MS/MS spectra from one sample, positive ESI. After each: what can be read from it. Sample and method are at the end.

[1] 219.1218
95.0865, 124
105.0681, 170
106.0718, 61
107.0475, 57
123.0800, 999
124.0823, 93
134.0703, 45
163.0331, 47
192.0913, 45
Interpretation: Tentative composition C10H19O5+. Retention time: 2.9 min.
Assigned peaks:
  m/z 123.0800 C8H11O+ (loss of C2H8O4)
  m/z 107.0475 C7H7O+
  m/z 105.0681 C8H9+
  m/z 95.0865 C7H11+

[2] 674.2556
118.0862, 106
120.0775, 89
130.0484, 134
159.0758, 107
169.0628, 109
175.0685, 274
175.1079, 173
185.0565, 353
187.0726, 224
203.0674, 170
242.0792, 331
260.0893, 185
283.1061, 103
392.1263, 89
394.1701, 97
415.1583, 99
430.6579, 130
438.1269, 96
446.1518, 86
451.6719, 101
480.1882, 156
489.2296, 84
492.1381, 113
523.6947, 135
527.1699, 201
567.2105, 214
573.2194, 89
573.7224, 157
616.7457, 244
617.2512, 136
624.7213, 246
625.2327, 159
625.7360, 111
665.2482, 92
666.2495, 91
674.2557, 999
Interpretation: By mass alone: 118.0862 C5H12NO2+. No formula scored well. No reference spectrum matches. Retention time: 3.4 min.

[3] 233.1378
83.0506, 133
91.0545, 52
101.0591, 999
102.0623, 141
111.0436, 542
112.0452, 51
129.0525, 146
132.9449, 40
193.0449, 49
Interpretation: Ranked ion formulas (unconfirmed): C11H21O5+ 0.80. If right, neutral C11H20O5, [M+H]+. Assuming C11H21O5+: fragments: 129.0525 C6H9O3+, 111.0436 C6H7O2+, 101.0591 C5H9O2+, 91.0545 C7H7+, 83.0506 C5H7O+. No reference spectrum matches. Retention time: 3.5 min.

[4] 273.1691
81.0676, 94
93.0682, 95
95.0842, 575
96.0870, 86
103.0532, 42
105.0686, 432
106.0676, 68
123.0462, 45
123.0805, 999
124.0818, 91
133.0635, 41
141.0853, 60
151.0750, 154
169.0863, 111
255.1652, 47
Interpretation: Tentative composition C14H25O5+. Retention time: 3.6 min.
Assigned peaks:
  m/z 169.0863 C9H13O3+
  m/z 133.0635 C9H9O+
  m/z 123.0805 C8H11O+
  m/z 105.0686 C8H9+
  m/z 103.0532 C8H7+
  m/z 95.0842 C7H11+
  m/z 93.0682 C7H9+
  m/z 81.0676 C6H9+

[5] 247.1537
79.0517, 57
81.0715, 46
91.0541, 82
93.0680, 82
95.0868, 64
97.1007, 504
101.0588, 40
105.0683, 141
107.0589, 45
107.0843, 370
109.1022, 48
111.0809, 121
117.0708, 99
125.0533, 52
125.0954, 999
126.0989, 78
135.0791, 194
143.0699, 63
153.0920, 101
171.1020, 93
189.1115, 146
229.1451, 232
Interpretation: [M+H]+ of C12H22O5; best candidate, uncertain: 9-(3-hydroxypropoxy)-9-oxononanoic acid, O=C(O)CCCCCCCC(=O)OCCCO. Retention time: 3.9 min.
Assigned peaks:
  m/z 229.1451 C12H21O4+ (loss of H2O)
  m/z 189.1115 C9H17O4+ (loss of C3H6O)
  m/z 171.1020 C9H15O3+ (loss of C3H8O2)
  m/z 153.0920 C9H13O2+ (loss of C3H10O3)
  m/z 143.0699 C7H11O3+
  m/z 135.0791 C9H11O+
  m/z 125.0954 C8H13O+
  m/z 117.0708 C9H9+
  m/z 111.0809 C7H11O+
  m/z 109.1022 C8H13+
  m/z 107.0843 C8H11+
  m/z 105.0683 C8H9+
  m/z 101.0588 C5H9O2+
  m/z 97.1007 C7H13+
  m/z 95.0868 C7H11+
  m/z 93.0680 C7H9+
  m/z 91.0541 C7H7+
Chance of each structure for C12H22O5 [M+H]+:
  9-(3-hydroxypropoxy)-9-oxononanoic acid, O=C(O)CCCCCCCC(=O)OCCCO: 62%
  9-(2-hydroxypropoxy)-9-oxononanoic acid, CC(O)COC(=O)CCCCCCCC(=O)O: 7%
  something else: 31%

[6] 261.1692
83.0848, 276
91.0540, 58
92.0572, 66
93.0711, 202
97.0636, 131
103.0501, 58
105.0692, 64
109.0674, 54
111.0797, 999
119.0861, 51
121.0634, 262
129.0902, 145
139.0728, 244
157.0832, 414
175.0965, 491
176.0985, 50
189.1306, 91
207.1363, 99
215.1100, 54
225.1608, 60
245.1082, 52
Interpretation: Tentative composition C13H25O5+. Retention time: 4.2 min.
Assigned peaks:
  m/z 207.1363 C13H19O2+ (loss of 3 H2O)
  m/z 175.0965 C8H15O4+ (loss of C5H10O)
  m/z 129.0902 C7H13O2+
  m/z 121.0634 C8H9O+
  m/z 119.0861 C9H11+
  m/z 111.0797 C7H11O+
  m/z 105.0692 C8H9+
  m/z 97.0636 C6H9O+
  m/z 93.0711 C7H9+
  m/z 91.0540 C7H7+
  m/z 83.0848 C6H11+
Chance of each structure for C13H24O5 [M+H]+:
  8-(5-hydroxypentoxy)-8-oxooctanoic acid, O=C(O)CCCCCCC(=O)OCCCCCO: 13%
  something else: 87%

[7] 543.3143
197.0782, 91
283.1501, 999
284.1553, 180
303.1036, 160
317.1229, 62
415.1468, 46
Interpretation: Ranked ion formulas (unconfirmed): C26H48NaO10+ 0.17. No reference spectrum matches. Retention time: 4.3 min.

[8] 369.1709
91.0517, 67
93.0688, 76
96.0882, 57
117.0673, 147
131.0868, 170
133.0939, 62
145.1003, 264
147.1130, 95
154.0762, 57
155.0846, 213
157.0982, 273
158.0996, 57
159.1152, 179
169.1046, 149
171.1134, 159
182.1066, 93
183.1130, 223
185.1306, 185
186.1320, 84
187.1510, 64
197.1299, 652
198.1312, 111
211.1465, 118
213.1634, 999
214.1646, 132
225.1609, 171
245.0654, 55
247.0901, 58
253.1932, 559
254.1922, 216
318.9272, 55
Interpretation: Likely dehydroepiandrosterone sulfate, CC12CCC3C(CC=C4CC(OS(=O)(=O)O)CCC43C)C1CCC2=O or a close isomer (C19H28O5S, [M+H]+). Likely class: Steroids and steroid derivatives. Retention time: 4.6 min.
Assigned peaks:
  m/z 225.1609 C17H21+
  m/z 213.1634 C16H21+
  m/z 211.1465 C16H19+
  m/z 197.1299 C15H17+
  m/z 187.1510 C11H23S+
  m/z 185.1306 C14H17+
  m/z 169.1046 C10H17S+
  m/z 159.1152 C12H15+
  m/z 155.0846 C12H11+
  m/z 145.1003 C11H13+
  m/z 93.0688 C7H9+
Chance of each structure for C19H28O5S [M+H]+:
  dehydroepiandrosterone sulfate, CC12CCC3C(CC=C4CC(OS(=O)(=O)O)CCC43C)C1CCC2=O: 43%
  CC1CC2C(CC=C3CC(OS(=O)(=O)O)CCC32C)C2CCC(=O)C12: 16%
  CC12CCC3C(CC=C4CC(OSOOO)CCC43C)C1CCC2=O: 3%
  something else: 38%

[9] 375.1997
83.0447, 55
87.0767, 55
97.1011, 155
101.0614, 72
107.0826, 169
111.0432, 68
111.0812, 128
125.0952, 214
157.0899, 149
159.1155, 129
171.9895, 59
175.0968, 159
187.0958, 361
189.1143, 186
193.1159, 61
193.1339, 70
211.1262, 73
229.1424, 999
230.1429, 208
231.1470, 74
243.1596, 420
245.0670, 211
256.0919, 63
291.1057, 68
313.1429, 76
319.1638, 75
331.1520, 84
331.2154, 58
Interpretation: Precursor loses C5H8O4 to 243.1596, C6H10O4 to 229.1424. By mass alone: 97.1011 C7H13+. No formula scored well. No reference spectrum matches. Retention time: 4.8 min.

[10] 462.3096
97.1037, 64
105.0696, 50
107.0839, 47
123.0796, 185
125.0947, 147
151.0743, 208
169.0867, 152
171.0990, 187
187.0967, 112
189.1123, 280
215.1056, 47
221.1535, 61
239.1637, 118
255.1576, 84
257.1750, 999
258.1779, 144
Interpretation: Ranked ion formulas (unconfirmed): C23H44NO8+ 0.08. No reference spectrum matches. Retention time: 5.1 min.

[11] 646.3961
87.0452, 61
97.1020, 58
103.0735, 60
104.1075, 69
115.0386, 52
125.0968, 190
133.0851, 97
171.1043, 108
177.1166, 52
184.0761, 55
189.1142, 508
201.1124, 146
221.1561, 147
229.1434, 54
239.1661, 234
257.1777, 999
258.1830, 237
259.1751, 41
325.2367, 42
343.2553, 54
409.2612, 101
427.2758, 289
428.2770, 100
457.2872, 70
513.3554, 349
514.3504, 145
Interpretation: Precursor loses C5H8O4 to 514.3504. By mass alone: 104.1075 C5H14NO+, 97.1020 C7H13+, 87.0452 C4H7O2+. No formula scored well. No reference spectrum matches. Retention time: 6.8 min.

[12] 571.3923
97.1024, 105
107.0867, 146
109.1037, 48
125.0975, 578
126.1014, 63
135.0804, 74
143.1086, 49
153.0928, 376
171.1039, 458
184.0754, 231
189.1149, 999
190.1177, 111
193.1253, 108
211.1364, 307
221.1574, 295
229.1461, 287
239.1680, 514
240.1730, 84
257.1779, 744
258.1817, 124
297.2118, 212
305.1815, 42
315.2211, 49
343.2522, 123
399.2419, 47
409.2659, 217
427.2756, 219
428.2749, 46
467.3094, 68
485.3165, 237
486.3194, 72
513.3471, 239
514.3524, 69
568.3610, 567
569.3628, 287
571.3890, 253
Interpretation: By mass alone: 107.0867 C8H11+, 97.1024 C7H13+. No formula scored well. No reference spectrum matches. Retention time: 6.9 min.

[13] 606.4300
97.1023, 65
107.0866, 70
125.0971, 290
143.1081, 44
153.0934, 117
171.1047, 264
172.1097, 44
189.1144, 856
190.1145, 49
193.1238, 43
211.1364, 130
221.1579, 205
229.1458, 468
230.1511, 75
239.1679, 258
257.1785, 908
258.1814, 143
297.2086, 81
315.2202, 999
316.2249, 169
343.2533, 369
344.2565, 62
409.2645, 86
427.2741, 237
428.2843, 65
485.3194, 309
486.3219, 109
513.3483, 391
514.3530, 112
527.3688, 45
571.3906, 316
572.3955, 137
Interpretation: Precursor loses H2O + NH3 to 571.3906. By mass alone: 125.0971 C8H13O+, 107.0866 C8H11+, 97.1023 C7H13+. No formula scored well. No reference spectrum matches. Retention time: 6.9 min.

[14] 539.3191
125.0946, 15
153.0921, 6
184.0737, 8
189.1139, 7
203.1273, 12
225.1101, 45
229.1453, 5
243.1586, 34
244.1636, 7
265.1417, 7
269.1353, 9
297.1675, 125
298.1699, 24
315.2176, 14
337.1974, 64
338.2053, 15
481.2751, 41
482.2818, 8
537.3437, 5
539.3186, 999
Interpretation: C27H48NaO9+; most likely C27H48O9 as [M+Na]+. No structure assigned. Another ion of the same compound would help confirm this. Retention time: 6.9 min.
Assigned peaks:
  m/z 539.3186 precursor
  m/z 315.2176 C17H31O5+
  m/z 203.1273 C10H19O4+
  m/z 153.0921 C9H13O2+

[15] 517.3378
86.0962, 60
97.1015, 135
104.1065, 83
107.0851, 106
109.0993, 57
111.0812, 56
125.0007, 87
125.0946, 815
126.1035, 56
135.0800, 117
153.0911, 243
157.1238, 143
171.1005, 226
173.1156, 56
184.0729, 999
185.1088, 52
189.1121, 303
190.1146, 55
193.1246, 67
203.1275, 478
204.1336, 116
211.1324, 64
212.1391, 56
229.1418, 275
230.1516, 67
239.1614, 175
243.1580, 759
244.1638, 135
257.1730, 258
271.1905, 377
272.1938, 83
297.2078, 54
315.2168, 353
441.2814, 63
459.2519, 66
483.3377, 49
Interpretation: Composition C26H50N2O6P+; not identified further. This scan alone may not settle the call. Retention time: 7.0 min.

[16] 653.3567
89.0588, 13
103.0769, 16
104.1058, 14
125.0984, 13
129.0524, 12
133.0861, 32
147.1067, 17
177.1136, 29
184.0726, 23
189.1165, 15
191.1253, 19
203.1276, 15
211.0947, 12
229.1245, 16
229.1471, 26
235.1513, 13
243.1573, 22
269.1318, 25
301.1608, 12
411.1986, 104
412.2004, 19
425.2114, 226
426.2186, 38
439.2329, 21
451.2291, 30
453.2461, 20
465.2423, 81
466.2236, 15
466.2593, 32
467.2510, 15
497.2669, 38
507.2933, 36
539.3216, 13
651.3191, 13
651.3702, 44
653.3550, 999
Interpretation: Precursor loses C6H10O4 to 507.2933. By mass alone: 104.1058 C5H14NO+, 89.0588 C4H9O2+. No formula scored well. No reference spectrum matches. Retention time: 7.0 min.

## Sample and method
Sample origin: Homo sapiens
Instrument: maXis
Study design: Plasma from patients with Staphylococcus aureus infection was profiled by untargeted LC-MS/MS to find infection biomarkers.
Material: plasma
Data set: S aureus infection biomarkers
Tags: GNPS, Metabolomics, plasma, human
Accession: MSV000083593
